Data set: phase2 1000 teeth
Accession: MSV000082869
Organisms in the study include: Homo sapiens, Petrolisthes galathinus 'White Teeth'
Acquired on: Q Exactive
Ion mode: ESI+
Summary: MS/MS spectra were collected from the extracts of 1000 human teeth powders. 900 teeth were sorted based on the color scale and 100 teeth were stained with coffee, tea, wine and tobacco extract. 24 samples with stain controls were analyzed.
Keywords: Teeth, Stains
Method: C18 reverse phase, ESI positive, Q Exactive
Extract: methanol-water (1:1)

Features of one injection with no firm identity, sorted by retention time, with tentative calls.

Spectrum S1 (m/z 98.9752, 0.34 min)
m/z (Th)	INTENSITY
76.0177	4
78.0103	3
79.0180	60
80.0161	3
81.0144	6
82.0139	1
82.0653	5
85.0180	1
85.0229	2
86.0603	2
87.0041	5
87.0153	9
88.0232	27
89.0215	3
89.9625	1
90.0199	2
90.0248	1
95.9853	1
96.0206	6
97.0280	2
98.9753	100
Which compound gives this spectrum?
No confident formula. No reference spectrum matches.

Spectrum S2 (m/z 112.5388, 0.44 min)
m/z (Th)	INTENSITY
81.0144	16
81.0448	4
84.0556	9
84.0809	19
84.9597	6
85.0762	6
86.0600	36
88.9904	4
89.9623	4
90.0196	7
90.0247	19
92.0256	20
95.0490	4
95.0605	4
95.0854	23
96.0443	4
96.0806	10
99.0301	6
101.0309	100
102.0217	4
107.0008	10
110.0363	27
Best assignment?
No confident formula. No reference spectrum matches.

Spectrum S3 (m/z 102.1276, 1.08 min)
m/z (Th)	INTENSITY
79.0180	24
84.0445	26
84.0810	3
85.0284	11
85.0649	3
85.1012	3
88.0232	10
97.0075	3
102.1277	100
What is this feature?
Best ion formula, uncertain: C6H16N+.

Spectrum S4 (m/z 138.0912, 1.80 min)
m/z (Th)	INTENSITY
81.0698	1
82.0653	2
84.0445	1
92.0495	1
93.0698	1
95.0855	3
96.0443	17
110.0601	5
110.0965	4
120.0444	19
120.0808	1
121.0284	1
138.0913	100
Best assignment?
The ion is C8H12NO+.
Fragment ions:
  82.0653 = C5H8N+
  84.0445 = C4H6NO+
  92.0495 = C6H6N+
  93.0698 = C7H9+
  95.0855 = C7H11+
  96.0443 = C5H6NO+
  110.0601 = C6H8NO+
  110.0965 = C7H12N+
  120.0808 = C8H10N+
  138.0913 = precursor

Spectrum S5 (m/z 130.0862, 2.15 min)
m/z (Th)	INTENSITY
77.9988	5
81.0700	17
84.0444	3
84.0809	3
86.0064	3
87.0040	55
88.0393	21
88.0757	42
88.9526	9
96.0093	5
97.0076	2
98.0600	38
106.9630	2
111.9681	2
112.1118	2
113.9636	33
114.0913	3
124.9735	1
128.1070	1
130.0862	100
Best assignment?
C6H12NO2+; most likely C6H11NO2 as [M+H]+. No structure assigned.

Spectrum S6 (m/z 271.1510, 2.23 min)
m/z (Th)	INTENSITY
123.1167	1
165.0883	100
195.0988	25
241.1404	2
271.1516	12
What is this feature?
Best ion formula, uncertain: C12H24NaO5+. Another ion of the same compound would help confirm this.
Fragment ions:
  165.0883 = C8H14NaO2+
  195.0988 = C9H16NaO3+
  271.1516 = precursor

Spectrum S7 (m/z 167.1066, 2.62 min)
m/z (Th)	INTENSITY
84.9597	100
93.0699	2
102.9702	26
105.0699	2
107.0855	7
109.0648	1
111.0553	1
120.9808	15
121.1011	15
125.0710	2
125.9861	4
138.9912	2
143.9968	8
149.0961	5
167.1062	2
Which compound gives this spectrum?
Best ion formula, uncertain: C10H15O2+. Much of the strong signal is not assigned to this ion.

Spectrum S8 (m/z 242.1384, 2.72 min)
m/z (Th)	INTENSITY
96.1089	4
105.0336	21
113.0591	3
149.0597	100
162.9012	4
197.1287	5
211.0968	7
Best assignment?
Tentatively 2-(2-methoxyethoxy)ethyl benzoate, COCCOCCOC(=O)c1ccccc1 (C12H16O4, [M+NH4]+). Class: Benzene and substituted derivatives.
Fragment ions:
  105.0336 = C7H5O+
  149.0597 = C9H9O2+
  211.0968 = C11H15O4+
Chance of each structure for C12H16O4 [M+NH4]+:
  2-(2-methoxyethoxy)ethyl benzoate, COCCOCCOC(=O)c1ccccc1 68%
  none of these 32%

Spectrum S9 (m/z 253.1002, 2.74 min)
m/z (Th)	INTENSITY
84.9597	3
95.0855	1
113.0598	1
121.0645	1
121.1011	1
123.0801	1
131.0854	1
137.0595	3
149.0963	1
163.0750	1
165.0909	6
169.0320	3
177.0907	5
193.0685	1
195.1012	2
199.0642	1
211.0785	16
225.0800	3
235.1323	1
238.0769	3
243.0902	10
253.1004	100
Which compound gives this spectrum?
By mass alone: 149.0963 C10H13O+, 123.0801 C8H11O+, 95.0855 C7H11+. No confident formula. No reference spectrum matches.

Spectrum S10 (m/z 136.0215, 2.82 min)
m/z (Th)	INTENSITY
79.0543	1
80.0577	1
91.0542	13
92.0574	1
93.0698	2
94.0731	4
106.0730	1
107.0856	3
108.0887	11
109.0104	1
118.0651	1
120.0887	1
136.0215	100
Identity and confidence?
Best ion formula, uncertain: C7H6NS+.

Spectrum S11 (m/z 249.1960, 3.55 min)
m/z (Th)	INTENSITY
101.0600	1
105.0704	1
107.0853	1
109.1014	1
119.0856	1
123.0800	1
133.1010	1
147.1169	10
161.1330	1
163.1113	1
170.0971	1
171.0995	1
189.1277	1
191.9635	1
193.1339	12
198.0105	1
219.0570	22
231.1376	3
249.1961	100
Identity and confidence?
Mass differences fit C4H8 to 193.1339. By mass alone: 161.1330 C12H17+, 147.1169 C11H15+. No confident formula. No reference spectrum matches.

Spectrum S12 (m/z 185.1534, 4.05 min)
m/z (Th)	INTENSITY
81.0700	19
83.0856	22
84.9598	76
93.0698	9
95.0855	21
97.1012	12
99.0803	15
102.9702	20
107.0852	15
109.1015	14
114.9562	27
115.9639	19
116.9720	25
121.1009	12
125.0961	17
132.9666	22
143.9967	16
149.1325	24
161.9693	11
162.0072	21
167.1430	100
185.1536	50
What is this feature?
C11H21O2+; most likely C11H20O2 as [M+H]+. No structure assigned.
Fragment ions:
  81.0700 = C6H9+
  83.0856 = C6H11+
  93.0698 = C7H9+
  95.0855 = C7H11+
  97.1012 = C7H13+
  99.0803 = C6H11O+
  107.0852 = C8H11+
  109.1015 = C8H13+
  121.1009 = C9H13+
  125.0961 = C8H13O+
  149.1325 = C11H17+
  167.1430 = C11H19O+
  185.1536 = precursor

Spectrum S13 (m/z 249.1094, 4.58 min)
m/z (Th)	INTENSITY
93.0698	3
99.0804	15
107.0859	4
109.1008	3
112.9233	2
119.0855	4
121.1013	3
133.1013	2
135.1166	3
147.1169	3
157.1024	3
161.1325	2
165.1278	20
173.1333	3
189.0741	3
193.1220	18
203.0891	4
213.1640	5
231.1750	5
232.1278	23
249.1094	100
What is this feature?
Best ion formula, uncertain: C12H18NaO4+. A better scan would help confirm this.
Fragment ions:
  93.0698 = C7H9+
  99.0804 = C6H11O+
  107.0859 = C8H11+
  109.1008 = C8H13+
  119.0855 = C9H11+
  121.1013 = C9H13+
  133.1013 = C10H13+
  135.1166 = C10H15+
  147.1169 = C11H15+
  165.1278 = C11H17O+
  249.1094 = precursor
Chance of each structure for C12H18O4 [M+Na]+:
  CCCCOC(=O)C1=CC(=O)CC(C)(C)O1 10%
  none of these 90%

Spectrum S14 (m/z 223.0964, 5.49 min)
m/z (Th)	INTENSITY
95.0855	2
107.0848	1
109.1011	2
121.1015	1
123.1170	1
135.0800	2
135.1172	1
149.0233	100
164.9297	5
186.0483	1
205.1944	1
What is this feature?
[M+H]+ of C12H14O4; a weak lead is Monobutyl phthalate, CCCCOC(=O)c1ccccc1C(=O)O or something close to it. Class: Benzene and substituted derivatives.
Fragment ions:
  149.0233 = C8H5O3+
Chance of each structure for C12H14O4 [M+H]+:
  Monobutyl phthalate, CCCCOC(=O)c1ccccc1C(=O)O 38%
  Diethyl phthalate, CCOC(=O)c1ccccc1C(=O)OCC 11%
  none of these 51%

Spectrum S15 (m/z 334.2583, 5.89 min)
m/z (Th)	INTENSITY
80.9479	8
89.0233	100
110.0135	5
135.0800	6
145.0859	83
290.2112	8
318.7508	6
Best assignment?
Formula candidates: C17H36NO5+ (score 0.73, explains 68%). Assuming C17H36NO5+: fragments: 145.0859 C7H13O3+, 135.0800 C9H11O+, 89.0233 C3H5O3+. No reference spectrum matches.

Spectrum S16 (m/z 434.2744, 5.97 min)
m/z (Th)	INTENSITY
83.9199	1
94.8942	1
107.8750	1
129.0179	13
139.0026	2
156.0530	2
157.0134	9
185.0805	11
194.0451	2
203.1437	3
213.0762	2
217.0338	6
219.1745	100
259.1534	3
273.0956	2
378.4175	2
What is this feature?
Best ion formula, uncertain: C21H40NO8+.
Fragment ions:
  129.0179 = C5H5O4+
  157.0134 = C6H5O5+
  185.0805 = C9H13O4+
  217.0338 = C8H9O7+
  219.1745 = C15H23O+

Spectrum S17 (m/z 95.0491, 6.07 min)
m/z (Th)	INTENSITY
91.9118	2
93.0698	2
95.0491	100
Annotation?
Best ion formula, uncertain: C6H7O+. Possibly formed in the source.

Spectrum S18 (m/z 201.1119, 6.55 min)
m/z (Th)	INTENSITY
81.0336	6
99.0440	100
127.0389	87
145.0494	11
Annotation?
Best ion formula, uncertain: C10H17O4+. The call may need more than this one scan.
Fragment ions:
  81.0336 = C5H5O+
  99.0440 = C5H7O2+
  127.0389 = C6H7O3+
  145.0494 = C6H9O4+

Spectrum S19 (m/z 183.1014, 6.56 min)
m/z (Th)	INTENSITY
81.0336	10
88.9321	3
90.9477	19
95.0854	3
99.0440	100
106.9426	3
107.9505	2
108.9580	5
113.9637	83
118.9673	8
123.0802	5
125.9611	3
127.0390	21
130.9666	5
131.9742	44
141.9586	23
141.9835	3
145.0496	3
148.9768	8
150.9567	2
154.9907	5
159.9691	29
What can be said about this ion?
Best ion formula, uncertain: C10H15O3+. Much of the strong signal is not assigned to this ion.

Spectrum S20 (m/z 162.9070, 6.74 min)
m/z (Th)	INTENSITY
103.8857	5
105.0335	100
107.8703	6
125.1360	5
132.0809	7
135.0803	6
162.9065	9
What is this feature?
No confident formula. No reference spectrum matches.
